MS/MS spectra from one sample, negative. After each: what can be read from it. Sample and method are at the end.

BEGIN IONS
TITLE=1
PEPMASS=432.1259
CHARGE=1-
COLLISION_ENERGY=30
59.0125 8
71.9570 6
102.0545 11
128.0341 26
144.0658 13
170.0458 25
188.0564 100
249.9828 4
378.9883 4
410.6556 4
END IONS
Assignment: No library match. No formula scored well. It comes off at 2.1 min.

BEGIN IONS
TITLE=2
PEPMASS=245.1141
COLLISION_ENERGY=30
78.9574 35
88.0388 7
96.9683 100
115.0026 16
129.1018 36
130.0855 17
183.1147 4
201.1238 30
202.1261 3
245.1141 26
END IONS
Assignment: The ion is C10H17N2O5-. A better scan would help confirm this. Much of the strong signal is not assigned to this ion. It comes off at 2.2 min.

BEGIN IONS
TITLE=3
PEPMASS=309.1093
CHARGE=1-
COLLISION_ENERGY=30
87.0075 7 C3H3O3-
102.0545 9 C4H8NO2-
113.0703 8 C5H9N2O-
128.0346 53 C5H6NO3-
180.0650 100 C9H10NO3-
185.0552 25 C7H9N2O4-
247.1099 7
265.1192 55
291.0989 31
309.1078 37 precursor
END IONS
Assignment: Likely tyrosylglutamic acid, NC(Cc1ccc(O)cc1)C(=O)NC(CCC(=O)O)C(=O)O or a close isomer (C14H18N2O6, [M-H]-). It comes off at 2.4 min.
Possible structures for C14H18N2O6 [M-H]- (probability): tyrosylglutamic acid, NC(Cc1ccc(O)cc1)C(=O)NC(CCC(=O)O)C(=O)O 74% | none of these 26%

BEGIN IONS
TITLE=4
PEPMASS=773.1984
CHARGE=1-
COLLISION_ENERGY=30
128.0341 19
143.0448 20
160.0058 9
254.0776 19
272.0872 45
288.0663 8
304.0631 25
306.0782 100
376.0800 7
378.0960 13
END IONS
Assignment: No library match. No formula scored well. It comes off at 2.3 min.

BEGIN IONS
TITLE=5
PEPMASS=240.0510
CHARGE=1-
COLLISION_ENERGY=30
110.0234 100 C5H4NO2-
111.0263 4
128.0343 15 C5H6NO3-
180.0649 3
END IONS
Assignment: Likely formula C10H11NO6 ([M-H]-, ion C10H10NO6-). It comes off at 2.2 min.

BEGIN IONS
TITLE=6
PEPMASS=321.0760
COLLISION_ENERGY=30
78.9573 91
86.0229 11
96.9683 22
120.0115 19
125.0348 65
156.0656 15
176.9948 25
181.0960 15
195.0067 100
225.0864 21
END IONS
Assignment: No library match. No formula scored well. It comes off at 2.4 min.

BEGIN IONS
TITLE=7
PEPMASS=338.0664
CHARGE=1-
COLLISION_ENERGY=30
74.0233 23 C2H4NO2-
128.0343 100 C5H6NO3-
143.0446 58 C5H7N2O3-
145.0598 39 C5H9N2O3-
181.0612 54 C8H9N2O3-
188.0566 36
199.0723 30
254.0764 23 C10H12N3O5- (loss of H4O3S)
256.0937 31
272.0866 46 C10H14N3O6- (loss of H2O2S)
END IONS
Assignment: Tentatively NC(CCC(=O)NC(CS(=O)O)C(=O)NCC(=O)O)C(=O)O or a related isomer (C10H17N3O8S, [M-H]-). It comes off at 2.1 min.
Possible structures for C10H17N3O8S [M-H]- (probability): NC(CCC(=O)NC(CS(=O)O)C(=O)NCC(=O)O)C(=O)O 69% | none of these 31%

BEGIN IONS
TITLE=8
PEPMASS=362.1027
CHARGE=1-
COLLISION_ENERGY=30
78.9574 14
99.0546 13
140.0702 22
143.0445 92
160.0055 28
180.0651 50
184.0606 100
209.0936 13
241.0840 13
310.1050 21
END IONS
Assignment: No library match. No formula scored well. It comes off at 2.1 min.

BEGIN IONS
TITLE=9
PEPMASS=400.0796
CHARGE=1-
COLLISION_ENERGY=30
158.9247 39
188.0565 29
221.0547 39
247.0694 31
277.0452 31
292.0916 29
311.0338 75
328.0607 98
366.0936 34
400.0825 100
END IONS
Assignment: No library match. No formula scored well. It comes off at 2.0 min.

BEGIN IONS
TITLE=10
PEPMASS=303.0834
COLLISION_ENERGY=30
96.0073 20
110.0235 100 C5H4NO2-
111.0264 8
128.0345 62 C5H6NO3-
146.0444 13 C5H8NO4-
155.0447 7 C6H7N2O3-
182.0456 9
196.0600 5 C9H10NO4-
240.0510 11
285.0717 4
END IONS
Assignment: Likely spaglumic acid, CC(=O)NC(CC(=O)O)C(=O)NC(CCC(=O)O)C(=O)O or a close isomer (C11H16N2O8, [M-H]-). Likely class: Carboxylic acids and derivatives. It comes off at 2.2 min.
Possible structures for C11H16N2O8 [M-H]- (probability): spaglumic acid, CC(=O)NC(CC(=O)O)C(=O)NC(CCC(=O)O)C(=O)O 72% | CC(=O)NC(CC(=O)NC(CCC(=O)O)C(=O)O)C(=O)O 15% | none of these 13%

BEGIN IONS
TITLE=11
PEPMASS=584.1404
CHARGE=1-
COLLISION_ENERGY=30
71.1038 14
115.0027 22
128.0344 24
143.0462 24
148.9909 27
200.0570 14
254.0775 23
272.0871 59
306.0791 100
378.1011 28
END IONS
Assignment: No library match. No formula scored well. It comes off at 2.2 min.

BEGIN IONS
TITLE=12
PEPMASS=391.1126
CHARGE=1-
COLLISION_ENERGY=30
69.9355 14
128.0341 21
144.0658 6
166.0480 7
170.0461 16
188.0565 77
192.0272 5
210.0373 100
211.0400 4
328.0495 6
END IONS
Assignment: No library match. Formula candidates: C16H18F3N2O6- (74% of fragment height). It comes off at 2.1 min.

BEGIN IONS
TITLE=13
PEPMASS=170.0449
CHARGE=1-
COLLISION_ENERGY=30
128.0344 100 C5H6NO3- (loss of C2H2O)
129.0383 3
170.0457 6 precursor
END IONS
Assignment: Likely formula C7H9NO4 ([M-H]-, ion C7H8NO4-). It comes off at 2.0 min.

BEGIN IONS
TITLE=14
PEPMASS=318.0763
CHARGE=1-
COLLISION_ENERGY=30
99.0548 4 C4H7N2O-
128.0344 100 C5H6NO3-
129.0380 4
143.0445 25 C5H7N2O3-
174.0220 20 C6H8NO3S-
177.0328 33 C5H9N2O3S-
318.0758 16 precursor
END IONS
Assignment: Tentatively NC(CSCN1C(=O)CCC1C(=O)O)C(=O)NCC(=O)O or a related isomer (C11H17N3O6S, [M-H]-). Likely class: Carboxylic acids and derivatives. It comes off at 2.1 min.
Possible structures for C11H17N3O6S [M-H]- (probability): NC(CSCN1C(=O)CCC1C(=O)O)C(=O)NCC(=O)O 57% | none of these 43%

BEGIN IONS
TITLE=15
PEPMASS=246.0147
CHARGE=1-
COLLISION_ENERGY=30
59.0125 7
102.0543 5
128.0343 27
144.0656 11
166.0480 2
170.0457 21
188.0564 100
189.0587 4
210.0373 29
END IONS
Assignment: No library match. No formula scored well. Mass differences fit HCl to 210.0373. It comes off at 2.1 min.

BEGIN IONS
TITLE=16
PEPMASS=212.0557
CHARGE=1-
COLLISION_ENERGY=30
96.9683 40
125.0229 28 C6H5O3- (loss of C3H5NO2)
137.0233 34 C7H5O3- (loss of C2H5NO2)
150.0540 42 C8H8NO2- (loss of CH2O3)
151.0386 41 C8H7O3- (loss of CH3NO2)
168.0653 41 C8H10NO3- (loss of CO2)
168.9887 40
180.0651 31
194.0444 33 C9H8NO4- (loss of H2O)
212.0555 100 precursor
END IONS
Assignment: Likely formula C9H11NO5 ([M-H]-, ion C9H10NO5-). It comes off at 2.2 min.
Possible structures for C9H11NO5 [M-H]- (probability): droxidopa, NC(C(=O)O)C(O)c1ccc(O)c(O)c1 21% | 6-Hydroxydopa, NC(Cc1cc(O)c(O)cc1O)C(=O)O 16% | 2-amino-3-(2,3,5-trihydroxyphenyl)propanoic acid, NC(Cc1cc(O)cc(O)c1O)C(=O)O 6% | 2-amino-3-(2,3,4-trihydroxyphenyl)propanoic acid, NC(Cc1ccc(O)c(O)c1O)C(=O)O 5% | none of these 52%

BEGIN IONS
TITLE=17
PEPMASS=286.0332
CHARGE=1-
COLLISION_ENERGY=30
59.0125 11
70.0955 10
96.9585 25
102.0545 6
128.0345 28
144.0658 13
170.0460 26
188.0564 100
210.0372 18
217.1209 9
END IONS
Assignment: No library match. No formula scored well. It comes off at 2.1 min.

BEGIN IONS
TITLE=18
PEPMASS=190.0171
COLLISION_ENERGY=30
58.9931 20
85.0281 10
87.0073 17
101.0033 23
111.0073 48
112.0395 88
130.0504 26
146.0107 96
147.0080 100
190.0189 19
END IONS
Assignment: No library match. No formula scored well. It comes off at 2.4 min.

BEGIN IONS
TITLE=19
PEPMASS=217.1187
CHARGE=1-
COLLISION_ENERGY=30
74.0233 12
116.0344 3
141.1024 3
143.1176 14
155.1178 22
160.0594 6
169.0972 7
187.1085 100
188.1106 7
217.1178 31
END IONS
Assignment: Ion formula probably C9H17N2O4-. A better scan would help confirm this. It comes off at 2.0 min.

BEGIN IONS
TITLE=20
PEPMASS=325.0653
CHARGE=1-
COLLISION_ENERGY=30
128.0344 8 C5H6NO3-
146.0443 5 C5H8NO4-
168.0260 100 C5H7NNaO4-
196.0234 21 C8H6NO5-
204.0283 8 C10H6NO4-
209.0534 9 C7H10N2NaO4-
222.0399 5 C10H8NO5-
248.0185 12 C11H6NO6- (loss of H8NNaO2)
263.0676 5
325.0654 14 precursor
END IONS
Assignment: Tentatively spaglumic acid, CC(=O)NC(CC(=O)O)C(=O)NC(CCC(=O)O)C(=O)O or a related isomer (C11H16N2O8, [M+Na-2H]-). This ion alone may not settle the call. It comes off at 2.2 min.

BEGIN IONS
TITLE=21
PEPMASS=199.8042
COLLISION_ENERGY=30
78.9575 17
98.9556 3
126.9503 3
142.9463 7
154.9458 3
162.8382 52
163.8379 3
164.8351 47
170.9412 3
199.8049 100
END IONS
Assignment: Reads as inorganic or metal-containing ion. It comes off at 2.3 min.

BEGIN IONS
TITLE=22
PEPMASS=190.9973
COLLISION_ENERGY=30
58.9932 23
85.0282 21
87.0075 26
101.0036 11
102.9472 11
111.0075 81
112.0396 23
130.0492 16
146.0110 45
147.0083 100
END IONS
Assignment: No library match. No formula scored well. It comes off at 2.4 min.

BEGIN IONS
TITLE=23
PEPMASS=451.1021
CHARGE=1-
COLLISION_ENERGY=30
134.0467 100 C5H4N5-
135.0503 2
156.0086 3
198.0195 5 C6H9NNaO3S-
226.0154 4
242.0456 4
270.0387 4
383.1156 6
405.0991 18
406.0999 3
END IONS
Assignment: Ion formula probably C15H20N6NaO7S-. This ion alone may not settle the call. It comes off at 2.4 min.

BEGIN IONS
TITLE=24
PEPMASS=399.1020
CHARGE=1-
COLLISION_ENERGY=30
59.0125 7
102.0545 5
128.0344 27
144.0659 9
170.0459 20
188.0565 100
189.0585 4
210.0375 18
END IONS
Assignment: The ion is C14H20N2NaO10-. This ion alone may not settle the call. It comes off at 2.1 min.

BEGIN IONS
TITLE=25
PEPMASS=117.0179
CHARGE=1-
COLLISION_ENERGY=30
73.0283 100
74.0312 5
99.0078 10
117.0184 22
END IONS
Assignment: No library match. No formula scored well. Mass differences fit CO2 to 73.0283. It comes off at 2.2 min.

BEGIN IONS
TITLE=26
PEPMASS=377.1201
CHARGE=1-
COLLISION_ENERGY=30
128.0343 36 C5H6NO3-
143.0444 33 C5H7N2O3-
144.0652 14 C6H10NO3-
156.0660 30 C7H10NO3-
160.0056 30
170.0453 23 C7H8NO4-
181.0985 9
188.0562 100
200.0567 50 C11H8N2O2-•
264.0997 10
END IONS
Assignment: The ion is C14H21N2O10-. Likely class: Carboxylic acids and derivatives. It comes off at 2.1 min.

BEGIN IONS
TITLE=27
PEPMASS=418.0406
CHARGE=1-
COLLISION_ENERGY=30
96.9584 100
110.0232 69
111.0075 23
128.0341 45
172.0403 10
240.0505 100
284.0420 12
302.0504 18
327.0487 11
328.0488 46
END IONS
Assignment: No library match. No formula scored well. It comes off at 2.2 min.

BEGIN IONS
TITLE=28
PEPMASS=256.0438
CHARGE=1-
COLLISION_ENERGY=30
59.0126 13 C2H3O2-
102.0544 8 C4H8NO2-
128.0343 39 C5H6NO3-
144.0658 13 C6H10NO3-
150.0156 6 C5H5NNaO3-
166.0480 7 C6H9NNaO3- (loss of C2H2O4)
170.0458 24
188.0564 100
192.0272 7 C7H7NNaO4- (loss of CH2O2 + H2O)
210.0374 76 C7H9NNaO5- (loss of CH2O2)
END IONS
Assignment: The ion is C8H11NNaO7-. Likely class: Carboxylic acids and derivatives. This ion alone may not settle the call. It comes off at 2.0 min.

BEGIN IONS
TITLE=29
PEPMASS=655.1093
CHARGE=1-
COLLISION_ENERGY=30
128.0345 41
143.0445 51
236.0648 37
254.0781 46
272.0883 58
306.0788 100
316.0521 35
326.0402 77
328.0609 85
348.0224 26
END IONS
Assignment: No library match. No formula scored well. It comes off at 2.0 min.

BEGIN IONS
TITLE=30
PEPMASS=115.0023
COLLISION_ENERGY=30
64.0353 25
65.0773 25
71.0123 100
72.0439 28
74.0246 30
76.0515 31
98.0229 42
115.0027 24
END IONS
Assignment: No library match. No formula scored well. Mass differences fit CO2 to 71.0123. It comes off at 2.0 min.

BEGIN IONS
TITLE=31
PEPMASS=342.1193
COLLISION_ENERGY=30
101.0230 8 C4H5O3-
111.0076 12 C5H3O3-
166.0481 25
168.0260 27
180.0651 82 C9H10NO3-
192.0272 8
194.0419 88
220.0232 9
238.0350 100
239.0380 6
END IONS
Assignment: Likely formula C15H21NO8 ([M-H]-, ion C15H20NO8-). It comes off at 2.2 min.
Possible structures for C15H21NO8 [M-H]- (probability): beta-Glucopyranosyl-O-tyrosine, NC(Cc1ccc(OC2OC(CO)C(O)C(O)C2O)cc1)C(=O)O 13% | NC(Cc1ccc(O)cc1)C(=O)OC1OC(CO)C(O)C(O)C1O (in silico) 4% | NC(Cc1ccc(O)cc1)C(=O)OC(C=O)C(O)C(O)C(O)CO 3% | none of these 80%

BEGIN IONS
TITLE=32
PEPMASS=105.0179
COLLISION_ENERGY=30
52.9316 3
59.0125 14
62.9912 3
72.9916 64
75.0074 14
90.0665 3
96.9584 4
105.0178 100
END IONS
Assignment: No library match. No formula scored well. Mass differences fit CH2O to 75.0074, CH4O to 72.9916, CH2O2 to 59.0125. It comes off at 2.4 min.

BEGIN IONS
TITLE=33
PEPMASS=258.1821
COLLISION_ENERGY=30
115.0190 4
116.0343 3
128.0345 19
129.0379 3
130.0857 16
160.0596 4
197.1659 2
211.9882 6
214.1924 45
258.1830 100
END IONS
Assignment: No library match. No formula scored well. It comes off at 2.0 min.

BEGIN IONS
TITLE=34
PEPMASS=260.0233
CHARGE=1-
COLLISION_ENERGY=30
79.9555 8
119.0486 14 C8H7O-
128.0344 4 C5H6NO3-
180.0650 60 C9H10NO3- from *Oc1ccc(CC(N)C(=O)O)cc1
181.0685 4
185.9993 5
199.0065 54
215.0000 19 C8H7O5S- (loss of CH3NO)
217.9883 3
260.0226 100 precursor
END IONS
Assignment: [M-H]- of C9H11NO6S, probably tyrosine O-sulfate, NC(Cc1ccc(OS(=O)(=O)O)cc1)C(=O)O. It comes off at 2.1 min.
Possible structures for C9H11NO6S [M-H]- (probability): tyrosine O-sulfate, NC(Cc1ccc(OS(=O)(=O)O)cc1)C(=O)O 77% | none of these 23%

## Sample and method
Organism: Homo sapiens
MS platform: Agilent 6545 QTOF
Material: breast cancer cells
Extract: 80% methanol
Genotype: control (empty vector)
Strain: MDA-MB-231
Sample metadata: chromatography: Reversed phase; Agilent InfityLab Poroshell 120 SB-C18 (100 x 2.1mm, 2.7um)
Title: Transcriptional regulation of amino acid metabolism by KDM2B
